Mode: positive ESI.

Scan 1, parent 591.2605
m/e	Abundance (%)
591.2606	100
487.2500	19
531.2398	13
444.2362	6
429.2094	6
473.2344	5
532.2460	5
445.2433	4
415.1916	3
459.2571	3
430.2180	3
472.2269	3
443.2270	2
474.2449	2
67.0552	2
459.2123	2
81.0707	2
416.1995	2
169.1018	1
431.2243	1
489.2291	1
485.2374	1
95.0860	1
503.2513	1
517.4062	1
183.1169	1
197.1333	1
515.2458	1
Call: Best ion formula, uncertain: C35H35N4O5+. CE 27.5.
Peak formulas, by exact mass: m/z 591.2606 precursor; m/z 531.2398 C33H31N4O3+ loss of C2H4O2; m/z 515.2458 C33H31N4O2+ loss of C2H4O3; m/z 489.2291 C31H29N4O2+; m/z 474.2449 C33H32NO2+; m/z 459.2571 C33H33NO+•; m/z 431.2243 C29H27N4+; m/z 430.2180 C31H28NO+; m/z 197.1333 C15H17+; m/z 183.1169 C14H15+; m/z 169.1018 C13H13+; m/z 95.0860 C7H11+; m/z 81.0707 C6H9+; m/z 67.0552 C5H7+
Candidates for C35H34N4O5 [M+H]+, with the chance of each: C=CC1=C(C)C2=NC1=CC1=NC(=Cc3[nH]c(c(=C(O)CC(=O)OC)c3C)=CC3=NC(=C2)C(C)=C3CCC(=O)O)C(C=C)=C1C 7%; C=Cc1c(C)c2cc3nc(c4c5nc(cc6[nH]c(cc1[nH]2)c(C)c6CC)C(C)=C5C(=O)OC(=O)C4)C1(CC1CC(=O)O)C3C 5%; other 88%

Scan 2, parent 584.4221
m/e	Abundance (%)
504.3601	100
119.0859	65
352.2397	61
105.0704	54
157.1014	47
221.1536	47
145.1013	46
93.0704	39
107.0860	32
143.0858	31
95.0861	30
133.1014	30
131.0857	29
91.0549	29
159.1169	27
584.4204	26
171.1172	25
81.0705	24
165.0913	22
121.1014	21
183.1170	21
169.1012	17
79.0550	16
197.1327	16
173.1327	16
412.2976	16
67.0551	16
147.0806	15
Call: Small ions: 173.1327 C13H17+, 171.1172 C13H15+, 169.1012 C13H13+, 159.1169 C12H15+, 157.1014 C12H13+, 145.1013 C11H13+, 143.0858 C11H11+, 133.1014 C10H13+, 131.0857 C10H11+, 121.1014 C9H13+, 119.0859 C9H11+, 107.0860 C8H11+, 105.0704 C8H9+, 95.0861 C7H11+, 93.0704 C7H9+, 91.0549 C7H7+, 81.0705 C6H9+. Commonly read as 91.0549 (benzyl or tropylium), though other structures fit. CE 27.5.

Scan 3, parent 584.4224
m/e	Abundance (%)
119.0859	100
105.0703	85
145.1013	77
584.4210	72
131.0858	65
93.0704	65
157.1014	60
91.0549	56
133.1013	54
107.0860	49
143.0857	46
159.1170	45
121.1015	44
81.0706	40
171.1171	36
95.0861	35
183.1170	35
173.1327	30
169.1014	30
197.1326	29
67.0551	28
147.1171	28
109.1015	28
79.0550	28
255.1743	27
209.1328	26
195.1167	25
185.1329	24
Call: Small ions: 173.1327 C13H17+, 171.1171 C13H15+, 169.1014 C13H13+, 159.1170 C12H15+, 157.1014 C12H13+, 147.1171 C11H15+, 145.1013 C11H13+, 143.0857 C11H11+, 133.1013 C10H13+, 131.0858 C10H11+, 121.1015 C9H13+, 119.0859 C9H11+, 109.1015 C8H13+, 107.0860 C8H11+, 105.0703 C8H9+, 95.0861 C7H11+, 93.0704 C7H9+, 91.0549 C7H7+, 81.0706 C6H9+. Commonly read as 91.0549 (benzyl or tropylium), though other structures fit. Tentative formulas, best first: C36H59NO3P+ (96% of fragment height). CE 27.5.

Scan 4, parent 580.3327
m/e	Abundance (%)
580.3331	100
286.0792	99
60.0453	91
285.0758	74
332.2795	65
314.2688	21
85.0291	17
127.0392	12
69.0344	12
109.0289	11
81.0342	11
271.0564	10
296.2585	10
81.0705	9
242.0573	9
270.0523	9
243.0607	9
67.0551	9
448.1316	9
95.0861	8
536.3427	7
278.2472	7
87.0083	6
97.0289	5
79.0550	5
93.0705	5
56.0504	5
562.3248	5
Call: C27H50NO12+; most likely C27H49NO12 as [M+H]+. No structure assigned. CE 27.5.
Peak formulas, by exact mass: m/z 580.3331 precursor; m/z 562.3248 C27H48NO11+ loss of H2O; m/z 536.3427 C26H50NO10+ loss of CO2; m/z 332.2795 C18H38NO4+; m/z 314.2688 C18H36NO3+; m/z 296.2585 C18H34NO2+; m/z 285.0758 C16H13O5+; m/z 127.0392 C6H7O3+; m/z 109.0289 C6H5O2+; m/z 97.0289 C5H5O2+; m/z 95.0861 C7H11+; m/z 93.0705 C7H9+; m/z 87.0083 C3H3O3+; m/z 85.0291 C4H5O2+; m/z 81.0705 C6H9+; m/z 81.0342 C5H5O+; m/z 79.0550 C6H7+; m/z 69.0344 C4H5O+; m/z 67.0551 C5H7+; m/z 60.0453 C2H6NO+; m/z 56.0504 C3H6N+

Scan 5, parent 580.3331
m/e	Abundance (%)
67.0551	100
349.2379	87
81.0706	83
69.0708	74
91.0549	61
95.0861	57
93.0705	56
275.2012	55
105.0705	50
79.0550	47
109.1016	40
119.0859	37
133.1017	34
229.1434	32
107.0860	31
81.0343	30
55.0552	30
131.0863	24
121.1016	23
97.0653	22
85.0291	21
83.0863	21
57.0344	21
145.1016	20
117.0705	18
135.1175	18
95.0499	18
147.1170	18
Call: Small ions: 147.1170 C11H15+, 145.1016 C11H13+, 135.1175 C10H15+, 133.1017 C10H13+, 131.0863 C10H11+, 121.1016 C9H13+, 119.0859 C9H11+, 117.0705 C9H9+, 109.1016 C8H13+, 107.0860 C8H11+, 105.0705 C8H9+, 97.0653 C6H9O+, 95.0861 C7H11+, 95.0499 C6H7O+, 93.0705 C7H9+, 91.0549 C7H7+, 85.0291 C4H5O2+, 81.0706 C6H9+. Commonly read as 91.0549 (benzyl or tropylium), though other structures fit. CE 27.5.

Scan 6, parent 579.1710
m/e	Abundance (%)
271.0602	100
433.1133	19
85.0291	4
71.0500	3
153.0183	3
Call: [M+H]+ of C27H30O14; a weak lead is Rhoifolin, CC1OC(OC2C(Oc3cc(O)c4c(=O)cc(-c5ccc(O)cc5)oc4c3)OC(CO)C(O)C2O)C(O)C(O)C1O or something close to it. Class: Flavonoids. CE 27.5.
Peak formulas, by exact mass: m/z 433.1133 C21H21O10+; m/z 271.0602 C15H11O5+

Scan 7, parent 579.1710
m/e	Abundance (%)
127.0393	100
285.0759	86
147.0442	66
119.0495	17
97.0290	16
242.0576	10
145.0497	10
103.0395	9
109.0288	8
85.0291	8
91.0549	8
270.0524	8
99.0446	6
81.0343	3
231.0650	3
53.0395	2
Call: [M+H]+ of C27H30O14; a weak lead is Cc1occc(=O)c1OC1OC(COC(=O)CC(C)(O)CC(=O)O)C(O)C(OC(=O)C=Cc2ccc(O)cc2)C1O or something close to it. Class: Saccharolipids. CE 27.5.
Peak formulas, by exact mass: m/z 285.0759 C16H13O5+; m/z 242.0576 C14H10O4+•; m/z 147.0442 C9H7O2+; m/z 145.0497 C6H9O4+; m/z 127.0393 C6H7O3+; m/z 119.0495 C8H7O+; m/z 109.0288 C6H5O2+; m/z 103.0395 C4H7O3+; m/z 99.0446 C5H7O2+; m/z 97.0290 C5H5O2+; m/z 91.0549 C7H7+; m/z 85.0291 C4H5O2+
Candidates for C27H30O14 [M+H]+, with the chance of each: Cc1occc(=O)c1OC1OC(COC(=O)CC(C)(O)CC(=O)O)C(O)C(OC(=O)C=Cc2ccc(O)cc2)C1O 26%; Cc1occc(=O)c1OC1OC(COC(=O)CC(C)(O)CC(=O)O)C(OC(=O)C=Cc2ccc(O)cc2)C(O)C1O 14%; Cc1occc(=O)c1OC1OC(COC(=O)CC(C)(O)CC(=O)O)C(O)C(O)C1OC(=O)C=Cc1ccc(O)cc1 13%; other 47%

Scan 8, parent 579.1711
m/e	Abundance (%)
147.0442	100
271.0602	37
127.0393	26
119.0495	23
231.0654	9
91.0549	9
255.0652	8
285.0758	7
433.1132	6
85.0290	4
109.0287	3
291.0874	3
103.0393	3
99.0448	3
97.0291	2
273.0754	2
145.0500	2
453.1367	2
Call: [M+H]+ of C27H30O14; a weak lead is Cc1occc(=O)c1OC1OC(COC(=O)CC(C)(O)CC(=O)O)C(O)C(O)C1OC(=O)C=Cc1ccc(O)cc1 or something close to it. Class: Saccharolipids. CE 27.5.
Peak formulas, by exact mass: m/z 433.1132 C21H21O10+; m/z 285.0758 C16H13O5+; m/z 271.0602 C15H11O5+; m/z 255.0652 C15H11O4+; m/z 231.0654 C13H11O4+; m/z 147.0442 C9H7O2+; m/z 127.0393 C6H7O3+; m/z 119.0495 C8H7O+; m/z 91.0549 C7H7+; m/z 85.0290 C4H5O2+
Candidates for C27H30O14 [M+H]+, with the chance of each: Cc1occc(=O)c1OC1OC(COC(=O)CC(C)(O)CC(=O)O)C(O)C(O)C1OC(=O)C=Cc1ccc(O)cc1 13%; Cc1occc(=O)c1OC1OC(COC(=O)CC(C)(O)CC(=O)O)C(OC(=O)C=Cc2ccc(O)cc2)C(O)C1O 8%; other 79%

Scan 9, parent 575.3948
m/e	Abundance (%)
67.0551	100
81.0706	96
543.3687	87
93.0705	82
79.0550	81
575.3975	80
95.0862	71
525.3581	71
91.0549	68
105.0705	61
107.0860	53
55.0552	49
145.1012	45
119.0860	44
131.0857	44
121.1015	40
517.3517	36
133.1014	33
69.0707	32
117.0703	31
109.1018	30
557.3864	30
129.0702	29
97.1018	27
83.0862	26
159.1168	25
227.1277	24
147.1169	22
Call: C34H55O7+; most likely C34H54O7 as [M+H]+. No structure assigned. CE 27.5.
Peak formulas, by exact mass: m/z 575.3975 precursor; m/z 557.3864 C34H53O6+ loss of H2O; m/z 543.3687 C33H51O6+ loss of CH4O; m/z 525.3581 C33H49O5+ loss of CH6O2; m/z 517.3517 C31H49O6+ loss of C3H6O; m/z 227.1277 C12H19O4+; m/z 159.1168 C12H15+; m/z 147.1169 C11H15+; m/z 145.1012 C11H13+; m/z 133.1014 C10H13+; m/z 131.0857 C10H11+; m/z 129.0702 C10H9+; m/z 121.1015 C9H13+; m/z 119.0860 C9H11+; m/z 117.0703 C9H9+; m/z 109.1018 C8H13+; m/z 107.0860 C8H11+; m/z 105.0705 C8H9+; m/z 97.1018 C7H13+; m/z 95.0862 C7H11+; m/z 93.0705 C7H9+; m/z 91.0549 C7H7+; m/z 83.0862 C6H11+; m/z 81.0706 C6H9+; m/z 79.0550 C6H7+; m/z 69.0707 C5H9+; m/z 67.0551 C5H7+; m/z 55.0552 C4H7+

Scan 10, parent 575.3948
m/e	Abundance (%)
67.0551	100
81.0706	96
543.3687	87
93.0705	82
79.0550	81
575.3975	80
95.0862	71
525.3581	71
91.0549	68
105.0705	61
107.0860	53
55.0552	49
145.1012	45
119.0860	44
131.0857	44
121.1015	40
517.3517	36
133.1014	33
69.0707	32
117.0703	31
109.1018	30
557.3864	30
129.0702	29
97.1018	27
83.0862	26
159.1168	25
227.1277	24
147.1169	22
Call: C34H55O7+; most likely C34H54O7 as [M+H]+. No structure assigned. CE 27.5.
Peak formulas, by exact mass: m/z 575.3975 precursor; m/z 557.3864 C34H53O6+ loss of H2O; m/z 543.3687 C33H51O6+ loss of CH4O; m/z 525.3581 C33H49O5+ loss of CH6O2; m/z 517.3517 C31H49O6+ loss of C3H6O; m/z 227.1277 C12H19O4+; m/z 159.1168 C12H15+; m/z 147.1169 C11H15+; m/z 145.1012 C11H13+; m/z 133.1014 C10H13+; m/z 131.0857 C10H11+; m/z 129.0702 C10H9+; m/z 121.1015 C9H13+; m/z 119.0860 C9H11+; m/z 117.0703 C9H9+; m/z 109.1018 C8H13+; m/z 107.0860 C8H11+; m/z 105.0705 C8H9+; m/z 97.1018 C7H13+; m/z 95.0862 C7H11+; m/z 93.0705 C7H9+; m/z 91.0549 C7H7+; m/z 83.0862 C6H11+; m/z 81.0706 C6H9+; m/z 79.0550 C6H7+; m/z 69.0707 C5H9+; m/z 67.0551 C5H7+; m/z 55.0552 C4H7+

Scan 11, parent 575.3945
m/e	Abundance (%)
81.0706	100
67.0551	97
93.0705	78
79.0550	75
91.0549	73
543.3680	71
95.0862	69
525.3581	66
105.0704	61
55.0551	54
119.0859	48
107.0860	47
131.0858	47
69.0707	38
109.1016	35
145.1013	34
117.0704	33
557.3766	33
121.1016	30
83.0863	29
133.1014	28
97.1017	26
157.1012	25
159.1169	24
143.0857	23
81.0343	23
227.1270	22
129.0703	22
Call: C34H55O7+; most likely C34H54O7 as [M+H]+. No structure assigned. CE 27.5.
Peak formulas, by exact mass: m/z 543.3680 C33H51O6+ loss of CH4O; m/z 525.3581 C33H49O5+ loss of CH6O2; m/z 159.1169 C12H15+; m/z 157.1012 C12H13+; m/z 145.1013 C11H13+; m/z 143.0857 C11H11+; m/z 133.1014 C10H13+; m/z 131.0858 C10H11+; m/z 129.0703 C10H9+; m/z 121.1016 C9H13+; m/z 119.0859 C9H11+; m/z 117.0704 C9H9+; m/z 109.1016 C8H13+; m/z 107.0860 C8H11+; m/z 105.0704 C8H9+; m/z 97.1017 C7H13+; m/z 95.0862 C7H11+; m/z 93.0705 C7H9+; m/z 91.0549 C7H7+; m/z 83.0863 C6H11+; m/z 81.0706 C6H9+; m/z 81.0343 C5H5O+; m/z 79.0550 C6H7+; m/z 69.0707 C5H9+; m/z 67.0551 C5H7+; m/z 55.0551 C4H7+

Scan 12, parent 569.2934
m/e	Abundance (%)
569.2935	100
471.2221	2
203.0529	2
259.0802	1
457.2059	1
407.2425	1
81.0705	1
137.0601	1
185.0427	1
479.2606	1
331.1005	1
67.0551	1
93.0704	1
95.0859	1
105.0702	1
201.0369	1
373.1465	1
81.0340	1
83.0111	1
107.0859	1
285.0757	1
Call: Best ion formula, uncertain: C27H46NaO11+. CE 27.5.
Peak formulas, by exact mass: m/z 569.2935 precursor; m/z 457.2059 C20H34NaO10+; m/z 373.1465 C15H26NaO9+; m/z 331.1005 C12H20NaO9+; m/z 285.0757 C16H13O5+; m/z 259.0802 C9H16NaO7+; m/z 203.0529 C6H12NaO6+; m/z 201.0369 C6H10NaO6+; m/z 185.0427 C6H10NaO5+; m/z 137.0601 C8H9O2+; m/z 107.0859 C8H11+; m/z 105.0702 C8H9+; m/z 95.0859 C7H11+; m/z 93.0704 C7H9+; m/z 83.0111 C2H4NaO2+; m/z 81.0705 C6H9+; m/z 81.0340 C5H5O+; m/z 67.0551 C5H7+

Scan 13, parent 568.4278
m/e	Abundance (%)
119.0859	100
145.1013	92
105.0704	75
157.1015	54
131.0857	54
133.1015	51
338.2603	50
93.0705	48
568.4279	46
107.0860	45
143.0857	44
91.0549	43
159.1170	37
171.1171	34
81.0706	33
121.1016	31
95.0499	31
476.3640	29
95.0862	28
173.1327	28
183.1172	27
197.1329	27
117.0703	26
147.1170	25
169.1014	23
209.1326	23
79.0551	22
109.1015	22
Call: Small ions: 173.1327 C13H17+, 171.1171 C13H15+, 169.1014 C13H13+, 159.1170 C12H15+, 157.1015 C12H13+, 147.1170 C11H15+, 145.1013 C11H13+, 143.0857 C11H11+, 133.1015 C10H13+, 131.0857 C10H11+, 121.1016 C9H13+, 119.0859 C9H11+, 117.0703 C9H9+, 109.1015 C8H13+, 107.0860 C8H11+, 105.0704 C8H9+, 95.0862 C7H11+, 95.0499 C6H7O+, 93.0705 C7H9+, 91.0549 C7H7+. Commonly read as 91.0549 (benzyl or tropylium), though other structures fit. Tentative formulas, best first: C36H59NO2P+ (92% of fragment height). CE 27.5.

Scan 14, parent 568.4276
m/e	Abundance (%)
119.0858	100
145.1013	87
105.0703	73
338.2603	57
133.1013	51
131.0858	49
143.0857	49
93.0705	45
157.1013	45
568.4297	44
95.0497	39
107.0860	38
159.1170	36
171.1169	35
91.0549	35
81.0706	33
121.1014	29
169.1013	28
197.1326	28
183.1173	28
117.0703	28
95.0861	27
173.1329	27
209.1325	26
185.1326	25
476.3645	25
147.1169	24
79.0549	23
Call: Small ions: 173.1329 C13H17+, 171.1169 C13H15+, 169.1013 C13H13+, 159.1170 C12H15+, 157.1013 C12H13+, 147.1169 C11H15+, 145.1013 C11H13+, 143.0857 C11H11+, 133.1013 C10H13+, 131.0858 C10H11+, 121.1014 C9H13+, 119.0858 C9H11+, 117.0703 C9H9+, 107.0860 C8H11+, 105.0703 C8H9+, 95.0861 C7H11+, 95.0497 C6H7O+, 93.0705 C7H9+, 91.0549 C7H7+, 81.0706 C6H9+, 79.0549 C6H7+. Commonly read as 91.0549 (benzyl or tropylium), though other structures fit. Tentative formulas, best first: C36H59NO2P+ (100% of fragment height). CE 27.5.

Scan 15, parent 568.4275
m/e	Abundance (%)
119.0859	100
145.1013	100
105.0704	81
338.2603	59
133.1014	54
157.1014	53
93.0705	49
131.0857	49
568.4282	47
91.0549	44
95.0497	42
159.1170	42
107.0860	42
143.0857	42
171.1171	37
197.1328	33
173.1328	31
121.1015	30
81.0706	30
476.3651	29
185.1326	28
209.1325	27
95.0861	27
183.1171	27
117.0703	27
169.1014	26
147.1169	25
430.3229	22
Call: Small ions: 173.1328 C13H17+, 171.1171 C13H15+, 169.1014 C13H13+, 159.1170 C12H15+, 157.1014 C12H13+, 147.1169 C11H15+, 145.1013 C11H13+, 143.0857 C11H11+, 133.1014 C10H13+, 131.0857 C10H11+, 121.1015 C9H13+, 119.0859 C9H11+, 117.0703 C9H9+, 107.0860 C8H11+, 105.0704 C8H9+, 95.0861 C7H11+, 95.0497 C6H7O+, 93.0705 C7H9+, 91.0549 C7H7+, 81.0706 C6H9+. Commonly read as 91.0549 (benzyl or tropylium), though other structures fit. Tentative formulas, best first: C36H59NO2P+ (100% of fragment height). CE 27.5.

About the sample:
Source given for the study: Robinia pseudoacacia
MS platform: Q Exactive
Title: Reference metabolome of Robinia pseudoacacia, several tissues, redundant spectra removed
